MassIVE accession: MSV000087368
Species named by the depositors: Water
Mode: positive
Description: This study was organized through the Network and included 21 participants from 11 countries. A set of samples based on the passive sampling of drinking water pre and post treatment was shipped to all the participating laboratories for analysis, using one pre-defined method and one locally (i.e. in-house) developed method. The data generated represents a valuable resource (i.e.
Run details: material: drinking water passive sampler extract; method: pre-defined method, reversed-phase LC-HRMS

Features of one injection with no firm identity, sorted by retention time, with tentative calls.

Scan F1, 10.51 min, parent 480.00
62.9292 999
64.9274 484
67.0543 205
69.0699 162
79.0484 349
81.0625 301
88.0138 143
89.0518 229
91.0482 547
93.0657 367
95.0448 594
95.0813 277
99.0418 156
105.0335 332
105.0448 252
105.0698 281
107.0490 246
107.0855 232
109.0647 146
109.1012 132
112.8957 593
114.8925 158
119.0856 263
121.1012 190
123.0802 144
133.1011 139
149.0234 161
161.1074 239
Low-mass fragments fit 161.1074 C10H13N2+, 133.1011 C10H13+, 123.0802 C8H11O+, 121.1012 C9H13+, 119.0856 C9H11+, 109.1012 C8H13+, 109.0647 C7H9O+, 107.0855 C8H11+, 107.0490 C7H7O+, 105.0698 C8H9+, 105.0448 C6H5N2+, 69.0699 C5H9+, 67.0543 C5H7+.

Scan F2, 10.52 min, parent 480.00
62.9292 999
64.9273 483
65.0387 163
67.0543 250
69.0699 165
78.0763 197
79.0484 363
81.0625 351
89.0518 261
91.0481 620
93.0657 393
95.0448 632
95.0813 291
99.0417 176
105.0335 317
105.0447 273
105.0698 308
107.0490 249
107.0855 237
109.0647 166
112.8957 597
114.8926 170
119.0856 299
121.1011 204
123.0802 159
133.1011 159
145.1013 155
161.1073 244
Low-mass fragments fit 161.1073 C10H13N2+, 145.1013 C11H13+, 133.1011 C10H13+, 123.0802 C8H11O+, 121.1011 C9H13+, 119.0856 C9H11+, 109.0647 C7H9O+, 107.0855 C8H11+, 107.0490 C7H7O+, 105.0698 C8H9+, 105.0447 C6H5N2+, 69.0699 C5H9+, 67.0543 C5H7+, 65.0387 C5H5+.

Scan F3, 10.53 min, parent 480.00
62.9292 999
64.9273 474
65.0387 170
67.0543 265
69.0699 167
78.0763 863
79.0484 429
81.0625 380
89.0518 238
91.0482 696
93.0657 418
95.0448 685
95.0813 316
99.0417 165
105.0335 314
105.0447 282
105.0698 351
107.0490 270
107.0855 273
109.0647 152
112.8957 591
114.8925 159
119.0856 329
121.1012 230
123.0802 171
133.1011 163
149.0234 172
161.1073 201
Low-mass fragments fit 161.1073 C10H13N2+, 133.1011 C10H13+, 123.0802 C8H11O+, 121.1012 C9H13+, 119.0856 C9H11+, 109.0647 C7H9O+, 107.0855 C8H11+, 107.0490 C7H7O+, 105.0698 C8H9+, 105.0447 C6H5N2+, 69.0699 C5H9+, 67.0543 C5H7+, 65.0387 C5H5+.

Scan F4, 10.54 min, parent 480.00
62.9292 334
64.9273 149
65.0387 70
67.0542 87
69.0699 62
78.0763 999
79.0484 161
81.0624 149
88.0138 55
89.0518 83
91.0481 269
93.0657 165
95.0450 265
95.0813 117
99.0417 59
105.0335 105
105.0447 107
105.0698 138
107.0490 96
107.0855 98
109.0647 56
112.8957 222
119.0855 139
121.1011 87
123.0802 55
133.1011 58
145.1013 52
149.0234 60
Low-mass fragments fit 145.1013 C11H13+, 133.1011 C10H13+, 123.0802 C8H11O+, 121.1011 C9H13+, 119.0855 C9H11+, 109.0647 C7H9O+, 107.0855 C8H11+, 107.0490 C7H7O+, 105.0698 C8H9+, 105.0447 C6H5N2+, 69.0699 C5H9+, 67.0542 C5H7+, 65.0387 C5H5+.

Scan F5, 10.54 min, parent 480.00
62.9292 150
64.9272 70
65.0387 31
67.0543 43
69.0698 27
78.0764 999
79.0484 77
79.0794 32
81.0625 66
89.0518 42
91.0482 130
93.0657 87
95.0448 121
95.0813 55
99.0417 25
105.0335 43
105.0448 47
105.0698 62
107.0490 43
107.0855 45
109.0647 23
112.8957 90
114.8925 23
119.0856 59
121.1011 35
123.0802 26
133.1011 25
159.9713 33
Low-mass fragments fit 119.0856 C9H11+, 105.0698 C8H9+.

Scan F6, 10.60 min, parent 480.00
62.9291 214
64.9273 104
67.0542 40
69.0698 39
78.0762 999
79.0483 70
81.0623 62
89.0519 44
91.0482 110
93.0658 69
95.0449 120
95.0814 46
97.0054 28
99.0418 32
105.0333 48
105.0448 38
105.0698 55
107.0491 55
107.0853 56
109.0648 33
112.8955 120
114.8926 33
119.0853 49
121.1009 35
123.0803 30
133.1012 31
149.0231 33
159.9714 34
Low-mass fragments fit 107.0853 C8H11+, 107.0491 C7H7O+, 105.0698 C8H9+.

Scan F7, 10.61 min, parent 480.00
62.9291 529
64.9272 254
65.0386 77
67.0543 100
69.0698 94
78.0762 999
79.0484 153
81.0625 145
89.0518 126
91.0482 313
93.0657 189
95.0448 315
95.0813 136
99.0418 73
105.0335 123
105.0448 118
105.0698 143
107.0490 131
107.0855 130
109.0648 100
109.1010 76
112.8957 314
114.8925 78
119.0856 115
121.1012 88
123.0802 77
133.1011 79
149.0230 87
Low-mass fragments fit 149.0230 C8H5O3+, 133.1011 C10H13+, 123.0802 C8H11O+, 121.1012 C9H13+, 119.0856 C9H11+, 109.1010 C8H13+, 109.0648 C7H9O+, 107.0855 C8H11+, 107.0490 C7H7O+, 105.0698 C8H9+, 105.0448 C6H5N2+, 69.0698 C5H9+, 67.0543 C5H7+, 65.0386 C5H5+.

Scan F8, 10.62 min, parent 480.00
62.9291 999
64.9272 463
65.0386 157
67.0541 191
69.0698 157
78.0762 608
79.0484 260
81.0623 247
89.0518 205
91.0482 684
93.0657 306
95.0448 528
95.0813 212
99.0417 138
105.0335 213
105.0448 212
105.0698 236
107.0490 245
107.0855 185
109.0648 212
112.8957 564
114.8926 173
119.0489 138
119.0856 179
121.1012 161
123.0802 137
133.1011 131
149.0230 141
Low-mass fragments fit 149.0230 C8H5O3+, 133.1011 C10H13+, 123.0802 C8H11O+, 121.1012 C9H13+, 119.0856 C9H11+, 119.0489 C8H7O+, 109.0648 C7H9O+, 107.0855 C8H11+, 107.0490 C7H7O+, 105.0698 C8H9+, 105.0448 C6H5N2+, 69.0698 C5H9+, 67.0541 C5H7+, 65.0386 C5H5+.
